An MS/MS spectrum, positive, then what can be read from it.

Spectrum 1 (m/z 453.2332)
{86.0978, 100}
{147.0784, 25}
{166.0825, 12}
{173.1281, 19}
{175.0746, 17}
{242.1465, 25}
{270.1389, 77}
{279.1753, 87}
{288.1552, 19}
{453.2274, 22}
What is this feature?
Best ion formula, uncertain: C21H33N4O7+. Observed at 11.6 min.

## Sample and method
Source given for the study: vinegar
Acquired on: Agilent 5977B,  TripleTOF5600
Material: commercial vinegar
Title: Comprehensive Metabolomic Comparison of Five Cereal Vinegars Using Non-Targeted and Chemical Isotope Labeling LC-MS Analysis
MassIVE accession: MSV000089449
